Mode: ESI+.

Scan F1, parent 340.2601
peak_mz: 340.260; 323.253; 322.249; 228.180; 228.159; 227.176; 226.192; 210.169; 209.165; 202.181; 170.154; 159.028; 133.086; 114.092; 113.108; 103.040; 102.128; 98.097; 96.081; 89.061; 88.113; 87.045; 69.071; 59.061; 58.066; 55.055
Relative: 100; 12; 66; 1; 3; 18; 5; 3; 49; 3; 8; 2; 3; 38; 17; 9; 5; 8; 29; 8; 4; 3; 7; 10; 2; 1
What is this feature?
Likely O=C1CCCCCNC(=O)CCCCCNC(=O)CCCCCN1 (C18H33N3O3, [M+H]+). Likely class: Lactams. Confidence 0.73. It comes off at 1.7 min.
Possible structures for C18H33N3O3 [M+H]+ (probability): O=C1CCCCCNC(=O)CCCCCNC(=O)CCCCCN1 (0.73); not listed (0.27)
Peaks: 340.260: C18H34N3O3+ precursor; 322.249: C18H32N3O2+ loss of H2O; 228.159: C12H22NO3+; 227.176: C12H23N2O2+; 226.192: C12H24N3O+; 209.165: C12H21N2O+; 202.181: C11H24NO2+; 170.154: C10H20NO+; 114.092: C6H12NO+; 113.108: C6H13N2+; 103.040: C4H7O3+; 102.128: C6H16N+; 98.097: C6H12N+; 96.081: C6H10N+; 88.113: C5H14N+; 87.045: C4H7O2+; 69.071: C5H9+; 59.061: C2H7N2+

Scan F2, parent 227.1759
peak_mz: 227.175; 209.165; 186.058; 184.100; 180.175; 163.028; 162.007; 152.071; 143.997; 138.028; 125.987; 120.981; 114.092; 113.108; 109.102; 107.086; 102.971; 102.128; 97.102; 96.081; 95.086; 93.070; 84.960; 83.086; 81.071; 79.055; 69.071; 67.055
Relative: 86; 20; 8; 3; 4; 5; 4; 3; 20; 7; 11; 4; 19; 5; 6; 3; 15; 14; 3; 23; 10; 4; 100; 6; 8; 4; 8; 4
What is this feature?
Tentative composition C12H23N2O2+. The call may need more than this one scan. It comes off at 1.8 min.

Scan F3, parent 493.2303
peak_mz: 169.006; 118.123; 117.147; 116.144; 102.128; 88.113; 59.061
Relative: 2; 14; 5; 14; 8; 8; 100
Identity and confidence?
Low-mass fragments fit 118.123 C6H16NO+, 116.144 C7H18N+, 102.128 C6H16N+, 88.113 C5H14N+, 59.061 C2H7N2+. Tentative formulas, best first: C21H38N2O9P+, score 0.11. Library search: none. It comes off at 2.0 min.

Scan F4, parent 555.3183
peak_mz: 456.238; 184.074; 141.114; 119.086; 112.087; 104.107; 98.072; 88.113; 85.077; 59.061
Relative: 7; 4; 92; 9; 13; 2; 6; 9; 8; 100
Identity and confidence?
Low-mass fragments fit 119.086 C9H11+, 88.113 C5H14N+, 85.077 C4H9N2+, 59.061 C2H7N2+. No confident formula. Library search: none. It comes off at 2.1 min.

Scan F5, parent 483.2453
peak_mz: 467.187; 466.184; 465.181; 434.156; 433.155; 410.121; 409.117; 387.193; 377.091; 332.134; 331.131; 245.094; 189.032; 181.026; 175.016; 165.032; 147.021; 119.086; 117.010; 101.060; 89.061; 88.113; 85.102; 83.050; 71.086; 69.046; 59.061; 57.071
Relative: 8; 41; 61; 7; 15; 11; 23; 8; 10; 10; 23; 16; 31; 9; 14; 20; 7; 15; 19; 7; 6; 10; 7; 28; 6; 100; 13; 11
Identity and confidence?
Low-mass fragments fit 119.086 C9H11+, 89.061 C4H9O2+, 88.113 C5H14N+, 85.102 C6H13+, 71.086 C5H11+, 69.046 C3H5N2+, 59.061 C2H7N2+, 57.071 C4H9+. No confident formula. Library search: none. It comes off at 2.1 min.

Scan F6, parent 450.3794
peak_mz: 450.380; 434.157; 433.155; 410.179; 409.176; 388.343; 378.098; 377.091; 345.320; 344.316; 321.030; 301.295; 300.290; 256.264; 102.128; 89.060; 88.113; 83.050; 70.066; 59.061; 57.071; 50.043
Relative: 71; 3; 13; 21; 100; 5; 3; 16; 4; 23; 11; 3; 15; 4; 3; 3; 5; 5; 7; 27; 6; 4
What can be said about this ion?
Tentative composition C24H52NO6+. Some main peaks are unassigned, so the spectrum may be mixed. It comes off at 2.2 min.

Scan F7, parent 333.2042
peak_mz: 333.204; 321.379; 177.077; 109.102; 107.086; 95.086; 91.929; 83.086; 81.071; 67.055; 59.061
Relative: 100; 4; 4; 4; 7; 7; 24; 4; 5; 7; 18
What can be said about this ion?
Composition C18H30NaO4+; not identified further. Another ion of the same compound would help confirm this. It comes off at 2.5 min.

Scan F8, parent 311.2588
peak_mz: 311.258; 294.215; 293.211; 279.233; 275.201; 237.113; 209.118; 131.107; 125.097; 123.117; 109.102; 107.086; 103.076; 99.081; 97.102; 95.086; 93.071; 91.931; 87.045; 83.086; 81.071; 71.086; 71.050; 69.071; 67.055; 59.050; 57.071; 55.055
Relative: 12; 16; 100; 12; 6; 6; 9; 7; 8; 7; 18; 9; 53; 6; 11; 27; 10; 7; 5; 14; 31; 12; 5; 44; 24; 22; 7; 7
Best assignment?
Composition C19H35O3+; not identified further. Confidence 0.99. It comes off at 2.5 min.
Peaks: 311.258: C19H35O3+ precursor; 279.233: C18H31O2+ loss of CH4O; 131.107: C7H15O2+; 125.097: C8H13O+; 123.117: C9H15+; 109.102: C8H13+; 107.086: C8H11+; 103.076: C5H11O2+; 99.081: C6H11O+; 97.102: C7H13+; 95.086: C7H11+; 93.071: C7H9+; 87.045: C4H7O2+; 83.086: C6H11+; 81.071: C6H9+; 71.086: C5H11+; 71.050: C4H7O+; 69.071: C5H9+; 67.055: C5H7+; 59.050: C3H7O+; 57.071: C4H9+; 55.055: C4H7+

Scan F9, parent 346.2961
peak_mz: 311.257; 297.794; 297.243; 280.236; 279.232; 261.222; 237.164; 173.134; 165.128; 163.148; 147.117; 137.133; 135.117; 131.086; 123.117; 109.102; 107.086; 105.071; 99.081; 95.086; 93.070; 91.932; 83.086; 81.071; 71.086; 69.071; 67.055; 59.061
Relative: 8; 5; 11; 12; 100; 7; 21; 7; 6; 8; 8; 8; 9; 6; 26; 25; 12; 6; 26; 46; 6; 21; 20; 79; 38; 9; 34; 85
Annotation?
A weak lead: FA 19:1;O2, C19H36O4, [M+NH4]+. Confidence 0.51. It comes off at 2.6 min.
Peaks: 311.257: C19H35O3+ loss of H2O + NH3; 297.243: C18H33O3+ loss of CH7NO; 279.232: C18H31O2+ loss of CH9NO2; 261.222: C18H29O+ loss of CH11NO3; 173.134: C13H17+; 165.128: C11H17O+; 147.117: C11H15+; 137.133: C10H17+; 135.117: C10H15+; 131.086: C10H11+; 123.117: C9H15+; 109.102: C8H13+; 107.086: C8H11+; 105.071: C8H9+; 99.081: C6H11O+; 95.086: C7H11+; 93.070: C7H9+; 83.086: C6H11+; 81.071: C6H9+; 71.086: C5H11+; 69.071: C5H9+; 67.055: C5H7+

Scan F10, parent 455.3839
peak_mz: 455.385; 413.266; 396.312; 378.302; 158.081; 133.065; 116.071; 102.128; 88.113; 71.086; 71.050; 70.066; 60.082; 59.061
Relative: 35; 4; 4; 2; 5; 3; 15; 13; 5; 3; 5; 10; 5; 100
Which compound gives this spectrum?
Tentative formulas, best first: C26H51N2O4+, score 0.64. Top candidate: [M+H]+ of C26H50N2O4. Assuming C26H51N2O4+: assigned ions: 158.081 C7H12NO3+, 116.071 C5H10NO2+, 102.128 C6H16N+, 88.113 C5H14N+, 71.050 C4H7O+, 70.066 C4H8N+, 60.082 C3H10N+, 59.061 C2H7N2+. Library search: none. It comes off at 3.1 min.

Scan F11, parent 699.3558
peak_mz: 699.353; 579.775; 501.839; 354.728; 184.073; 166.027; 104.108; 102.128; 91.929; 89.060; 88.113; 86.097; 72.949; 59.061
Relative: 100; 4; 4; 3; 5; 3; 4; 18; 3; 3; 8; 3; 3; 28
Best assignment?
Low-mass fragments fit 104.108 C5H14NO+, 102.128 C6H16N+, 89.060 C4H9O2+, 88.113 C5H14N+, 86.097 C5H12N+, 59.061 C2H7N2+. No confident formula. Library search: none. It comes off at 3.1 min.

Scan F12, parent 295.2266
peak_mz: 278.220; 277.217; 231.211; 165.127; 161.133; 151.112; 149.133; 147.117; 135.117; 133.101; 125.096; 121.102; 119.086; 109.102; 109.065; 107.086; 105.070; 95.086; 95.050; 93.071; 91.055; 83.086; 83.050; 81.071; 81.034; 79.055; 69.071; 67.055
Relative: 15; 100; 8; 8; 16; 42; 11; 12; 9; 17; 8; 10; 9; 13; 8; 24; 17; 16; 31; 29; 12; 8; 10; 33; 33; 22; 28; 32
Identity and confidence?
C18H31O3+; most likely C18H30O3 as [M+H]+. No structure assigned. Likely class: Fatty Acyls. Confidence 0.99. It comes off at 3.1 min.
Peaks: 277.217: C18H29O2+ loss of H2O; 231.211: C17H27+ loss of CH2O2 + H2O; 165.127: C11H17O+; 161.133: C12H17+; 151.112: C10H15O+; 149.133: C11H17+; 147.117: C11H15+; 135.117: C10H15+; 133.101: C10H13+; 125.096: C8H13O+; 121.102: C9H13+; 119.086: C9H11+; 109.102: C8H13+; 109.065: C7H9O+; 107.086: C8H11+; 105.070: C8H9+; 95.086: C7H11+; 95.050: C6H7O+; 93.071: C7H9+; 91.055: C7H7+; 83.086: C6H11+; 83.050: C5H7O+; 81.071: C6H9+; 81.034: C5H5O+; 79.055: C6H7+; 69.071: C5H9+; 67.055: C5H7+

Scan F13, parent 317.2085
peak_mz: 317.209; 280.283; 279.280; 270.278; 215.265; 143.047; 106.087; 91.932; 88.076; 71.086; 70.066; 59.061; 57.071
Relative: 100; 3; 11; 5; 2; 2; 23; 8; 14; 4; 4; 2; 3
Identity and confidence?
Low-mass fragments fit 106.087 C4H12NO2+, 88.076 C4H10NO+, 71.086 C5H11+, 70.066 C4H8N+, 59.061 C2H7N2+, 57.071 C4H9+. No confident formula. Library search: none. It comes off at 3.1 min.

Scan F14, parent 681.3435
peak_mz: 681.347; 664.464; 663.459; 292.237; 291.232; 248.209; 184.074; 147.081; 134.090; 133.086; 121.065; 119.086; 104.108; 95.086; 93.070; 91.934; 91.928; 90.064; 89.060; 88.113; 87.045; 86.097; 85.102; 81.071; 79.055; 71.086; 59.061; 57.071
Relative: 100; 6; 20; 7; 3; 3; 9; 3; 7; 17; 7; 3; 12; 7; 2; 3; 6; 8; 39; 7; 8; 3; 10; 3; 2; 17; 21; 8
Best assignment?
Low-mass fragments fit 119.086 C9H11+, 104.108 C5H14NO+, 95.086 C7H11+, 89.060 C4H9O2+, 88.113 C5H14N+, 87.045 C4H7O2+, 86.097 C5H12N+, 85.102 C6H13+, 81.071 C6H9+, 79.055 C6H7+, 71.086 C5H11+, 59.061 C2H7N2+, 57.071 C4H9+. No confident formula. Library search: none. It comes off at 3.3 min.

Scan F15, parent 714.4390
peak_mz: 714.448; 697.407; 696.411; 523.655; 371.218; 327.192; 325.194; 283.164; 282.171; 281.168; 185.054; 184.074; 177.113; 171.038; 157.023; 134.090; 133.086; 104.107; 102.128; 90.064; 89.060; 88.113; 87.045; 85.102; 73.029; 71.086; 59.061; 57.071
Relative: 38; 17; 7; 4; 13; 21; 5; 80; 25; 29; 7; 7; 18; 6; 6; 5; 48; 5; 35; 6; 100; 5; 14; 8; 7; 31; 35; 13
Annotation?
Low-mass fragments fit 104.107 C5H14NO+, 102.128 C6H16N+, 89.060 C4H9O2+, 88.113 C5H14N+, 87.045 C4H7O2+, 85.102 C6H13+, 73.029 C3H5O2+, 71.086 C5H11+, 59.061 C2H7N2+, 57.071 C4H9+. No confident formula. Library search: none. It comes off at 3.3 min.

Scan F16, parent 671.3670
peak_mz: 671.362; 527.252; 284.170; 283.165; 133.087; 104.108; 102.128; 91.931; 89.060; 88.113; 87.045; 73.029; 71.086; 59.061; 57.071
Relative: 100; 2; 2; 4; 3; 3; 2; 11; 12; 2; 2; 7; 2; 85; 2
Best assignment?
Low-mass fragments fit 89.060 C4H9O2+, 73.029 C3H5O2+, 59.061 C2H7N2+. No confident formula. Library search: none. It comes off at 3.3 min.

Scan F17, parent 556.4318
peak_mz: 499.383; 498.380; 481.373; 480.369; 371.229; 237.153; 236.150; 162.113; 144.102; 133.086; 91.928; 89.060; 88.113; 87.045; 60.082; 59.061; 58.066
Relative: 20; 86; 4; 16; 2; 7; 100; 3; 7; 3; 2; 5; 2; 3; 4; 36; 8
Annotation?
Low-mass fragments fit 59.061 C2H7N2+, 58.066 C3H8N+. Tentative formulas, best first: C30H58N3O6+, score 0.22. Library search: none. It comes off at 3.3 min.

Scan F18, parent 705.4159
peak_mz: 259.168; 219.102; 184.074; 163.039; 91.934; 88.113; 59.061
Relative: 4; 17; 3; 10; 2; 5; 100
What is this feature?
Tentative composition C34H61N2O13+. Another ion of the same compound would help confirm this. Confidence 0.89. It comes off at 3.4 min.
Peaks: 219.102: C13H15O3+; 163.039: C9H7O3+; 88.113: C5H14N+; 59.061: C2H7N2+

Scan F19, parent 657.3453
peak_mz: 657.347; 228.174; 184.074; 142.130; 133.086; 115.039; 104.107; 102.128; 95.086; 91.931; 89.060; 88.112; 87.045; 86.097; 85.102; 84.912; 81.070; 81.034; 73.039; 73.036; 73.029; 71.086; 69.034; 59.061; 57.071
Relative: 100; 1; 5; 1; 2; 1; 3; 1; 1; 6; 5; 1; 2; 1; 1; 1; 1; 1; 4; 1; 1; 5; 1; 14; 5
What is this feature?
Low-mass fragments fit 104.107 C5H14NO+, 102.128 C6H16N+, 95.086 C7H11+, 89.060 C4H9O2+, 88.112 C5H14N+, 87.045 C4H7O2+, 86.097 C5H12N+, 85.102 C6H13+, 81.070 C6H9+, 73.039 C2H5N2O+, 73.029 C3H5O2+, 71.086 C5H11+, 59.061 C2H7N2+, 57.071 C4H9+. No confident formula. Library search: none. It comes off at 3.4 min.

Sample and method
Instrument: Q-Exactive
Study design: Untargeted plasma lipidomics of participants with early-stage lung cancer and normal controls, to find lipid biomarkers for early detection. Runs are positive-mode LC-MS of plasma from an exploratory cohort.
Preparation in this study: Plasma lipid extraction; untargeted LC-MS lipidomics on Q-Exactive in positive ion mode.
Run type: pooled QC
Study: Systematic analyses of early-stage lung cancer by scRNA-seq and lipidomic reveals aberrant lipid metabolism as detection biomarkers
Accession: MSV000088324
